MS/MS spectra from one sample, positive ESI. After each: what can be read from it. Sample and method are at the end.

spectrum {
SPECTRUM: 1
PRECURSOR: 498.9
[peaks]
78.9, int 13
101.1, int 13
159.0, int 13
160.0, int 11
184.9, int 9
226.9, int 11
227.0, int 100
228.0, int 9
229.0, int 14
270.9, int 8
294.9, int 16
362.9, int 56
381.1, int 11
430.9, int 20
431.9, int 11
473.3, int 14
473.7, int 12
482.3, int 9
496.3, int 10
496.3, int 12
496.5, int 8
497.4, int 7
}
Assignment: Likely inorganic or metal-containing ion. RT = 9.8 min

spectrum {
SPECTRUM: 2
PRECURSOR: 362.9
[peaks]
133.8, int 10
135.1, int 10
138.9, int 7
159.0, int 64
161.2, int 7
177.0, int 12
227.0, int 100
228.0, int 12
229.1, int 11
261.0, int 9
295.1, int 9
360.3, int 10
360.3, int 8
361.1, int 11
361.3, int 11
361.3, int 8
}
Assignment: Likely inorganic or metal-containing ion. RT = 9.6 min

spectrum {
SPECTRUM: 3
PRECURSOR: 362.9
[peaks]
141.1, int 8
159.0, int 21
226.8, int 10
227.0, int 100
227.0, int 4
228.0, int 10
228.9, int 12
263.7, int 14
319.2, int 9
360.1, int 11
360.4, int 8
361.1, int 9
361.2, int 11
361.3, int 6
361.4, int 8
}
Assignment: Likely inorganic or metal-containing ion. This scan alone may not settle the call. RT = 9.6 min

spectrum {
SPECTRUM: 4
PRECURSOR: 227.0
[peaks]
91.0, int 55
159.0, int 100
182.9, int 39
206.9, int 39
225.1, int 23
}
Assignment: Likely inorganic or metal-containing ion. RT = 8.7 min

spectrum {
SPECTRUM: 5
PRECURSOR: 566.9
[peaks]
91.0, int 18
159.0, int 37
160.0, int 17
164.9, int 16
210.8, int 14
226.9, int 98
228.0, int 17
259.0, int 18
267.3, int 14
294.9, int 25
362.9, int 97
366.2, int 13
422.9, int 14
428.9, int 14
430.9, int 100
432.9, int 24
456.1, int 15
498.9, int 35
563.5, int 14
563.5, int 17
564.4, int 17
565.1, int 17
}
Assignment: Likely inorganic or metal-containing ion. RT = 9.9 min

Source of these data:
Organism or sample type: Homo sapiens
Instrument: maXis
Preparation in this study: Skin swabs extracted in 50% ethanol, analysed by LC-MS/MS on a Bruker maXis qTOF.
Time: day 4
Material: facial skin swab
Data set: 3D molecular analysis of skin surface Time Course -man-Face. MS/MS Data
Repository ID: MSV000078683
